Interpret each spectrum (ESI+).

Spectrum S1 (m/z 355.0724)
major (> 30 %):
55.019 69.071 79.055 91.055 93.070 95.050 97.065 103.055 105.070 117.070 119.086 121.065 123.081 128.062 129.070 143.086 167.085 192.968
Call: Low-mass fragments fit 143.086 C11H11+, 129.070 C10H9+, 123.081 C8H11O+, 121.065 C8H9O+, 119.086 C9H11+, 117.070 C9H9+, 105.070 C8H9+, 103.055 C8H7+, 97.065 C6H9O+, 95.050 C6H7O+, 93.070 C7H9+, 91.055 C7H7+, 79.055 C6H7+, 69.071 C5H9+. Commonly read as 91.055 (benzyl or tropylium), though other structures fit. RT 10.7 min.

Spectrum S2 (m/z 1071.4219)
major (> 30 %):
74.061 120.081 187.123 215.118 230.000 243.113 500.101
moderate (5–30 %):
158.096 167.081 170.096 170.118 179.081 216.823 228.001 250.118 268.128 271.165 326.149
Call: Low-mass fragments fit 170.118 C9H16NO2+, 167.081 C8H11N2O2+, 158.096 C11H12N+, 120.081 C8H10N+, 74.061 C3H8NO+. Commonly read as 120.081 (phenylalanine immonium), though other structures fit. RT 10.2 min.

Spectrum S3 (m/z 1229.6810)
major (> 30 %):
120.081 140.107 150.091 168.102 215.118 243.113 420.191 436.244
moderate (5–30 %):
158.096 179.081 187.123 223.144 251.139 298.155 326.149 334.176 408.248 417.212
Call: Low-mass fragments fit 150.091 C9H12NO+, 140.107 C8H14NO+, 120.081 C8H10N+. Commonly read as 120.081 (phenylalanine immonium), though other structures fit. RT 10.2 min.

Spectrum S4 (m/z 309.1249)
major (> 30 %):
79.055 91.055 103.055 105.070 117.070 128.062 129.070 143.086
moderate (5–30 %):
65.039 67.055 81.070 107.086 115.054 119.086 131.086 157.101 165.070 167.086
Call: Low-mass fragments fit 157.101 C12H13+, 143.086 C11H11+, 131.086 C10H11+, 129.070 C10H9+, 119.086 C9H11+, 117.070 C9H9+, 115.054 C9H7+, 107.086 C8H11+, 105.070 C8H9+, 103.055 C8H7+, 91.055 C7H7+, 81.070 C6H9+, 79.055 C6H7+, 67.055 C5H7+, 65.039 C5H5+. Commonly read as 91.055 (benzyl or tropylium), though other structures fit. Formula candidates: C16H22O4P+ 0.26; C17H22ClO3+ 0.09. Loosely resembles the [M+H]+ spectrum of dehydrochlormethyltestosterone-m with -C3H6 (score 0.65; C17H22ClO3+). RT 11.6 min.

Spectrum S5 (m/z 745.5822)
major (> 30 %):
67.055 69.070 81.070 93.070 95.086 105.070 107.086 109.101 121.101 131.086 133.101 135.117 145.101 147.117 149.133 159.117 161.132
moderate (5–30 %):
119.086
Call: Low-mass fragments fit 149.133 C11H17+, 145.101 C11H13+, 135.117 C10H15+, 133.101 C10H13+, 131.086 C10H11+, 121.101 C9H13+, 119.086 C9H11+, 109.101 C8H13+, 107.086 C8H11+, 105.070 C8H9+, 95.086 C7H11+, 93.070 C7H9+, 81.070 C6H9+, 69.070 C5H9+, 67.055 C5H7+. RT 10.6 min.

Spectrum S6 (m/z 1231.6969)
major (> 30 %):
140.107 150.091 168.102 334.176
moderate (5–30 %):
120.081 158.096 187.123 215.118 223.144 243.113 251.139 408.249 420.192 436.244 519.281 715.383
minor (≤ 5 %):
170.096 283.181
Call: Low-mass fragments fit 158.096 C11H12N+, 150.091 C9H12NO+, 140.107 C8H14NO+, 120.081 C8H10N+. Commonly read as 120.081 (phenylalanine immonium), though other structures fit. RT 10.7 min.

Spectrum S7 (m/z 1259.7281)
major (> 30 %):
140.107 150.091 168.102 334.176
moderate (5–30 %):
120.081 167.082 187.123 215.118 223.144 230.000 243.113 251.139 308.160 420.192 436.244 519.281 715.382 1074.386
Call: Low-mass fragments fit 167.082 C8H11N2O2+, 150.091 C9H12NO+, 140.107 C8H14NO+, 120.081 C8H10N+. Commonly read as 120.081 (phenylalanine immonium), though other structures fit. RT 10.6 min.

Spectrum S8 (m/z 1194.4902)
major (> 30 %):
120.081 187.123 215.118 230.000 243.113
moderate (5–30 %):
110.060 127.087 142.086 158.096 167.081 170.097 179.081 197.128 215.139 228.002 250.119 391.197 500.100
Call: Low-mass fragments fit 170.097 C12H12N+, 167.081 C8H11N2O2+, 158.096 C11H12N+, 142.086 C7H12NO2+, 127.087 C6H11N2O+, 120.081 C8H10N+, 110.060 C6H8NO+. Commonly read as 120.081 (phenylalanine immonium), though other structures fit. RT 10.8 min.

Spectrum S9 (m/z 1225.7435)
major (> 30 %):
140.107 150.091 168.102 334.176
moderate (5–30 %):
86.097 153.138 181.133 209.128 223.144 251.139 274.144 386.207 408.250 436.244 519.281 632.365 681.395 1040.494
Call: Low-mass fragments fit 150.091 C9H12NO+, 140.107 C8H14NO+, 86.097 C5H12N+. RT 10.7 min.

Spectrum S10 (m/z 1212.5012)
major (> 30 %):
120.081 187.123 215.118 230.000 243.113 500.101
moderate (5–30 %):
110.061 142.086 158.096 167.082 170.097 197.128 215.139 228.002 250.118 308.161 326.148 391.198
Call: Low-mass fragments fit 170.097 C12H12N+, 167.082 C8H11N2O2+, 158.096 C11H12N+, 142.086 C7H12NO2+, 120.081 C8H10N+, 110.061 C6H8NO+. Commonly read as 120.081 (phenylalanine immonium), though other structures fit. RT 10.8 min.

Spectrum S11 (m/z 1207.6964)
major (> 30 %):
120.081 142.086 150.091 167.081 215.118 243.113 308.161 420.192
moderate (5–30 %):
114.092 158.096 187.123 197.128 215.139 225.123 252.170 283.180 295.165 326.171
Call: Low-mass fragments fit 167.081 C8H11N2O2+, 150.091 C9H12NO+, 142.086 C7H12NO2+, 120.081 C8H10N+, 114.092 C6H12NO+. Commonly read as 120.081 (phenylalanine immonium), though other structures fit. RT 10.2 min.

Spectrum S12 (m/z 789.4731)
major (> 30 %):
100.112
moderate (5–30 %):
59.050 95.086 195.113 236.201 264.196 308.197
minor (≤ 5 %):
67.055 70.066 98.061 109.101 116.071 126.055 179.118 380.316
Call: Low-mass fragments fit 100.112 C6H14N+, 95.086 C7H11+. RT 11.7 min.

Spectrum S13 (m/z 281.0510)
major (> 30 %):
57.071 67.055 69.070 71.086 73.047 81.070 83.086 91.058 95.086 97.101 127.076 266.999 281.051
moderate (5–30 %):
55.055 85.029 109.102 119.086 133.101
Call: Reads as siloxane background ion. This scan alone may not settle the call. RT 11.3 min.

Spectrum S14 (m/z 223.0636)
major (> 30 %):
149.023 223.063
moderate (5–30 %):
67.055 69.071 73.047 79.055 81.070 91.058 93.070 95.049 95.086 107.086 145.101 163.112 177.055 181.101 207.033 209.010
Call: Low-mass fragments fit 107.086 C8H11+, 95.086 C7H11+, 95.049 C6H7O+, 93.070 C7H9+, 81.070 C6H9+, 79.055 C6H7+, 69.071 C5H9+, 67.055 C5H7+. RT 10.3 min.

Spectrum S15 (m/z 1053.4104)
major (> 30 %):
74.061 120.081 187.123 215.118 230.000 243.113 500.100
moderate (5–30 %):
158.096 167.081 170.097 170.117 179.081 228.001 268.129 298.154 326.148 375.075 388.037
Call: Low-mass fragments fit 170.097 C12H12N+, 158.096 C11H12N+, 120.081 C8H10N+, 74.061 C3H8NO+. Commonly read as 120.081 (phenylalanine immonium), though other structures fit. RT 10.2 min.

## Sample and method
Organism: Rivularia sp.
Acquired on: Q Exactive HF
Material: cyanobacterial biofilm crude extract
Title: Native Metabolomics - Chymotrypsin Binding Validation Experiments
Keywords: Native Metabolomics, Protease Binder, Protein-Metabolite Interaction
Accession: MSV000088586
